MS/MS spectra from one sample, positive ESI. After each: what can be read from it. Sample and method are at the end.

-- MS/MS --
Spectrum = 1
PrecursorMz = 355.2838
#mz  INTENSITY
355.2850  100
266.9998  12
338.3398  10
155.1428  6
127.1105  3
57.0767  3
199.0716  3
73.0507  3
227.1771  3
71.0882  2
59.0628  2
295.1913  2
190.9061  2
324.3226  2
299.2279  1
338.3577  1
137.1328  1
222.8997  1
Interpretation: Tentative composition C21H39O4+. The call may need more than this one scan. Retention time: 264 s.

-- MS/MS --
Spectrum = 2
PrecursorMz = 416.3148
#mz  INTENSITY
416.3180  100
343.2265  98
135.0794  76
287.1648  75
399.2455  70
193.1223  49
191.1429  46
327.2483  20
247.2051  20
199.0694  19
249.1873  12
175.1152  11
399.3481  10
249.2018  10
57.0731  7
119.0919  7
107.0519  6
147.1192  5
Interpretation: Main product ions: 343.2265 C22H31O3+, 135.0794 C9H11O+. C26H42NO3+; most likely C26H38O3 as [M+NH4]+. No structure assigned. Likely class: Benzene and substituted derivatives. (p = 0.80). Retention time: 264 s.

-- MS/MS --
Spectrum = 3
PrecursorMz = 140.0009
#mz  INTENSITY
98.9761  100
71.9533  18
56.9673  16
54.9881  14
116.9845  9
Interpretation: Reads as inorganic or metal-containing ion. (p = 0.80). Retention time: 269 s.

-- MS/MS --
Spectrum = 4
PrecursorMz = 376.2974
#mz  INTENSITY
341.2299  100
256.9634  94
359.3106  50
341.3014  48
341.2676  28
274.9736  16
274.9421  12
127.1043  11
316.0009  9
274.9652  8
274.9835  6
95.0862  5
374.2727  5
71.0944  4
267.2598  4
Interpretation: Ion formula C22H43KNO+; adduct and structure open. This ion alone may not settle the call. Much of the strong signal is not assigned to this ion. Retention time: 272 s.

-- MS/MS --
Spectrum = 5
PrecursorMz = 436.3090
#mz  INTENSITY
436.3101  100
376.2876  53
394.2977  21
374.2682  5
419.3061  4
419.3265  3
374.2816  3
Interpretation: Neutral losses: C2H2O to 394.2977, C2H4O2 to 376.2876. Retention time: 273 s.

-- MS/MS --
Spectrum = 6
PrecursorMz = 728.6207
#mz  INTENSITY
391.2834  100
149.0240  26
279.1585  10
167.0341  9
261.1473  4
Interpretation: Candidate ion formulas, none certain: C46H82NO5+ (100% of fragment height). Retention time: 273 s.

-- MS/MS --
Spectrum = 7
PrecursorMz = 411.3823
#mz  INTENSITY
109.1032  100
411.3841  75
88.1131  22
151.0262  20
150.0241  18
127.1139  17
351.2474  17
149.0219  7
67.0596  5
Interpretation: Tentative composition C26H51O3+. This scan alone may not settle the call. Retention time: 279 s.

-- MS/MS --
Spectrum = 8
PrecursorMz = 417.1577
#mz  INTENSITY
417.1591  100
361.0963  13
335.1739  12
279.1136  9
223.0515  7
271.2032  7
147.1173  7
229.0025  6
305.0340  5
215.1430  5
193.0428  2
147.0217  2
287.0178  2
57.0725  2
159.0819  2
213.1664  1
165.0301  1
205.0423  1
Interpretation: Fragments: 361.0963 C15H23O6P2+, 229.0025 C5H11O6P2+, 223.0515 C11H12O3P+, 147.1173 C11H15+. Likely CC(C)(C)c1ccc(OP2OCC3(COP(O)OC3)CO2)c(C(C)(C)C)c1 (C19H30O6P2, [M+H]+). (p = 0.70). Retention time: 279 s.
Possible structures for C19H30O6P2 [M+H]+ (probability): CC(C)(C)c1ccc(OP2OCC3(COP(O)OC3)CO2)c(C(C)(C)C)c1, p=0.70; none of these, p=0.30

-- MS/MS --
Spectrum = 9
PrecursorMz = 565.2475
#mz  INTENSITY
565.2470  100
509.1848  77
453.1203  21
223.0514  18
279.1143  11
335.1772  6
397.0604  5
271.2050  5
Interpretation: Fragment formulas: 509.1848 C25H35O7P2+, 453.1203 C21H27O7P2+, 223.0514 C11H12O3P+. Tentative composition C29H43O7P2+. (p = 0.58). Retention time: 284 s.

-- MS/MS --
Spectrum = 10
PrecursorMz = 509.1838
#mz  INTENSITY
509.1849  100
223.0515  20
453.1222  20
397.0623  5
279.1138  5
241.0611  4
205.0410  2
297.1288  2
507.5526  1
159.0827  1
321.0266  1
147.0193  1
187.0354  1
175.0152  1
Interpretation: Reads as metal adduct ion. (p = 0.66). Retention time: 287 s.

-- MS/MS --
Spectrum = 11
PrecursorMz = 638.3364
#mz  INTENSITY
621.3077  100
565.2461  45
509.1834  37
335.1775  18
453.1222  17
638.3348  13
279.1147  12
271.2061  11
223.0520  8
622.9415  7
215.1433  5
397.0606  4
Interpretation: Peaks explained: 621.3077 C33H51O7P2+, 565.2461 C29H43O7P2+, 509.1834 C25H35O7P2+, 453.1222 C21H27O7P2+, 279.1147 C15H20O3P+, 271.2061 C19H27O+. Tentative composition C33H54NO7P2+. (p = 0.59). Retention time: 290 s.
Possible structures for C33H50O7P2 [M+NH4]+ (probability): CC(C)(C)c1ccc(OP2OCC3(CO2)COP(=O)(Oc2ccc(C(C)(C)C)cc2C(C)(C)C)OC3)c(C(C)(C)C)c1, p=0.30; none of these, p=0.70

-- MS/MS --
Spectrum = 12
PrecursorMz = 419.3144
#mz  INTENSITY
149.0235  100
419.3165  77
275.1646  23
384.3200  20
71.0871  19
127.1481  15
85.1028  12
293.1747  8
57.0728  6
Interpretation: Tentative composition C26H43O4+. The call may need more than this one scan. (p = 0.66). Retention time: 297 s.
Possible structures for C26H42O4 [M+H]+ (probability): Diisononyl phthalate, CC(C)CCCCCCOC(=O)c1ccccc1C(=O)OCCCCCCC(C)C, p=0.21; Bis(3,5,5-trimethylhexyl) phthalate, CC(CCOC(=O)c1ccccc1C(=O)OCCC(C)CC(C)(C)C)CC(C)(C)C, p=0.03; none of these, p=0.76

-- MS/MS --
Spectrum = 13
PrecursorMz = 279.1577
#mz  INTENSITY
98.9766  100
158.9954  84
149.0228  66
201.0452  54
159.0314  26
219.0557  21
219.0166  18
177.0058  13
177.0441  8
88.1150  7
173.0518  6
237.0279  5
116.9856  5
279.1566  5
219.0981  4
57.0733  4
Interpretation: Likely calcium adduct ion: CaC10H27N2O4+. (p = 0.73). Retention time: 298 s.

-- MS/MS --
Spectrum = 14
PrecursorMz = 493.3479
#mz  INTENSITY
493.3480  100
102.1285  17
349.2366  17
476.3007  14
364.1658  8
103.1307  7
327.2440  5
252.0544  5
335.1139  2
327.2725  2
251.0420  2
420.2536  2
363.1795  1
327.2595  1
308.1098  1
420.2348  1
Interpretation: Ion formula C27H50NaO6+; adduct and structure open. This scan alone may not settle the call. Retention time: 299 s.

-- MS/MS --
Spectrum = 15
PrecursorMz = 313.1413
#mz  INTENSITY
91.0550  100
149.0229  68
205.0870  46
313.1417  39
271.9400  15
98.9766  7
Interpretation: [M+H]+ of C19H20O4; probably Benzyl butyl phthalate, CCCCOC(=O)c1ccccc1C(=O)OCc1ccccc1 or a near isomer. (p = 0.80). Retention time: 305 s.
Possible structures for C19H20O4 [M+H]+ (probability): Benzyl butyl phthalate, CCCCOC(=O)c1ccccc1C(=O)OCc1ccccc1, p=0.44; none of these, p=0.56

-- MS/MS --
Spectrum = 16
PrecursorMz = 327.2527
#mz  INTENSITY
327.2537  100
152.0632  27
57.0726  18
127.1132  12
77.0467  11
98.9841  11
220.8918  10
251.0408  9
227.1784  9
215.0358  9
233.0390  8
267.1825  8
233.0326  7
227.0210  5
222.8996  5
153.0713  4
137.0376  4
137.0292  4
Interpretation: Tentative composition C19H35O4+. The call may need more than this one scan. Retention time: 307 s.

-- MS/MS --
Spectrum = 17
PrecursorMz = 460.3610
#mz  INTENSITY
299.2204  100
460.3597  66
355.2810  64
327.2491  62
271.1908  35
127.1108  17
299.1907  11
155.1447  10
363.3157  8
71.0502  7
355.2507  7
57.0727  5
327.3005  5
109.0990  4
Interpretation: Tentative composition C23H51NNaO6+. This ion alone may not settle the call. (p = 0.70). Retention time: 308 s.

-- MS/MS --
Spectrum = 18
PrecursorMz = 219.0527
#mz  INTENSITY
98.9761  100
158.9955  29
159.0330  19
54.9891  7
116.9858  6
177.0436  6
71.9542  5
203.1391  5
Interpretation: Reads as metal adduct ion. (p = 0.60). Retention time: 313 s.

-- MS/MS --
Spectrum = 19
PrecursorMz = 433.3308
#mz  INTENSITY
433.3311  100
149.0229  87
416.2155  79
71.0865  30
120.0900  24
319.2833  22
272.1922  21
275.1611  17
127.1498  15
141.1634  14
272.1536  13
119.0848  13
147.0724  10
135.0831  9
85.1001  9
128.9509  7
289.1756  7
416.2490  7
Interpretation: Ion formula C27H45O4+; adduct and structure open. This scan alone may not settle the call. Retention time: 315 s.

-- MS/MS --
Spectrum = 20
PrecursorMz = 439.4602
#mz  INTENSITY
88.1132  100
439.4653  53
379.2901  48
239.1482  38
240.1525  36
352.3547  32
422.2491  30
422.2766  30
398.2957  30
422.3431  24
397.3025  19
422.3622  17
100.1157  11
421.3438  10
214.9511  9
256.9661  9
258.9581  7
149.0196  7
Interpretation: Tentative composition C28H59N2O+. This scan alone may not settle the call. Retention time: 319 s.

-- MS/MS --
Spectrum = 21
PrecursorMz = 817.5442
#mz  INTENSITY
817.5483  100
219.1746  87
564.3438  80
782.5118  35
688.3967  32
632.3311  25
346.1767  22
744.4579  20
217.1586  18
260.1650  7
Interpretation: Fragments: 782.5118 C48H68N3O6+, 688.3967 C40H54N3O7+, 564.3438 C33H46N3O5+, 219.1746 C15H23O+. C48H73N4O7+; most likely C48H69N3O7 as [M+NH4]+. No structure assigned. (p = 0.74). Retention time: 322 s.
Possible structures for C48H69N3O7 [M+NH4]+ (probability): CC(C)(C)c1cc(Cn2c(=O)n(Cc3cc(C(C)(C)C)c(O)c(C(C)(C)C)c3)c(=O)n(C(O)c3cc(C(C)(C)C)c(O)c(C(C)(C)C)c3)c2=O)cc(C(C)(C)C)c1O (in silico), p=0.12; CC(C)(C)c1cc(Cn2c(=O)n(Cc3cc(C(C)(C)C)c(O)c(C(C)(C)C)c3)c(=O)n(Cc3cc(C(C)(C)C)c(O)c(C(C)(C)CO)c3)c2=O)cc(C(C)(C)C)c1O (in silico), p=0.04; none of these, p=0.84

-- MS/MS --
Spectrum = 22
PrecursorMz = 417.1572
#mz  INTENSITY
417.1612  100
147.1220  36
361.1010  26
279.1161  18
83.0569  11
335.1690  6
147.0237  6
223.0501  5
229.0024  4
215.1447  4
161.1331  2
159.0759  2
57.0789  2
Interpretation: Small ions: 161.1331 C12H17+, 159.0759 C6H11N2O3+. Retention time: 323 s.

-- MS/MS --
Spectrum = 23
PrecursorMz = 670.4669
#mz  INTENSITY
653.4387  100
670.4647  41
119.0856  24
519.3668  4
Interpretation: Main product ions: 653.4387 C40H61O7+, 519.3668 C31H51O6+, 119.0856 C9H11+. C40H64NO7+; most likely C40H60O7 as [M+NH4]+. No structure assigned. (p = 0.79). Retention time: 324 s.
Possible structures for C40H60O7 [M+NH4]+ (probability): CCCCCCCCCCCCCCCCCC(=O)OCC(O)C1OC(c2ccc(C)cc2)OC2COC(c3ccc(C)cc3)OC21, p=0.30; CCCCCCCCCCCCCCCCCC(=O)OCC(O)C1OC(c2ccc(C)c(C)c2)OC2COC(c3ccccc3)OC21 (in silico), p=0.03; CCCCCCCCCCCCCCCC(=O)OCC(O)C1OC(c2ccc(CC)cc2)OC2COC(c3ccc(CC)cc3)OC21 (in silico), p=0.03; none of these, p=0.64

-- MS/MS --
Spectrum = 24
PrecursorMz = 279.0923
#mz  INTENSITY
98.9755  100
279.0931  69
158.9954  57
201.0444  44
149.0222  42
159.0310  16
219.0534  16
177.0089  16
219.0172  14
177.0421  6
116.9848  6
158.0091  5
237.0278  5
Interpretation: Ion formula C18H16OP+; adduct and structure open. Much of the strong signal is not assigned to this ion. Retention time: 331 s.

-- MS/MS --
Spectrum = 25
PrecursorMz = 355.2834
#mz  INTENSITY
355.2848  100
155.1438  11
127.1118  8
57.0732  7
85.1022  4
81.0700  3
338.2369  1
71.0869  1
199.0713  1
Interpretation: Tentative composition C21H39O4+. Possibly formed in the source. (p = 0.82). Retention time: 331 s.

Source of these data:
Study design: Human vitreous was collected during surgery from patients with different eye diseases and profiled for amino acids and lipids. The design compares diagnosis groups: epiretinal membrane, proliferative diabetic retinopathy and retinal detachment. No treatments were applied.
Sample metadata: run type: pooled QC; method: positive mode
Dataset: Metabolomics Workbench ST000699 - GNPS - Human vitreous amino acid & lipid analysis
